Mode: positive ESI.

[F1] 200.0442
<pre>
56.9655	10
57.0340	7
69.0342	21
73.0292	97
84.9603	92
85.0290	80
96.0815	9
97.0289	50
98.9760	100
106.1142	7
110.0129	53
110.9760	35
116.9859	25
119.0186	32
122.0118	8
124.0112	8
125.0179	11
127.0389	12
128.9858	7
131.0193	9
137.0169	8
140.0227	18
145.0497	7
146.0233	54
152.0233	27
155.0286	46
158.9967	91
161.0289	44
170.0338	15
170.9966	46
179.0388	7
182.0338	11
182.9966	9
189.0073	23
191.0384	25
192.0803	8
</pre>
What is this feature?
Neutral losses: H2O to 182.0338, CH2O to 170.0338, C2H4O2 to 140.0227. Fragments with one fitting formula: 127.0389 C6H7O3+, 97.0289 C5H5O2+, 69.0342 C4H5O+, 57.0340 C3H5O+.

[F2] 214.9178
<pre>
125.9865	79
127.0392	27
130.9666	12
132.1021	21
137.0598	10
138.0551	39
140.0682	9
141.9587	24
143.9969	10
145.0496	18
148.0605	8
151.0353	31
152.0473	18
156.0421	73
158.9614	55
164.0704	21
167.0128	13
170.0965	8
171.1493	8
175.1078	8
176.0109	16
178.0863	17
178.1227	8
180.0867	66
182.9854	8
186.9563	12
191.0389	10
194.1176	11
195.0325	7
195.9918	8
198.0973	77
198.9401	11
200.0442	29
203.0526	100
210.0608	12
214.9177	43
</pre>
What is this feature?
Likely inorganic or metal-containing ion. This scan alone may not settle the call.

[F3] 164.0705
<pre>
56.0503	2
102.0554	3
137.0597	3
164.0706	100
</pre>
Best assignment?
Ion C9H10NO2+, likely [M+H]+ of C9H9NO2; structure open.
Peak formulas, by exact mass: 56.0503: C3H6N+ | 137.0597: C8H9O2+ (loss of HCN) | 164.0706: C9H10NO2+ precursor
Possible structures for C9H9NO2 [M+H]+ (probability): 33% 2-methoxy-1-methyl-4-oxocyclohexa-2,5-diene-1-carbonitrile, COC1=CC(=O)C=CC1(C)C#N | 9% 2,3,4a,5-tetrahydro-1,4-benzodioxine-5-carbonitrile, N#CC1C=CC=C2OCCOC21 | 6% 1-methyl-3,6-dioxocyclohept-4-ene-1-carbonitrile, CC1(C#N)CC(=O)C=CC(=O)C1 | 52% none of these
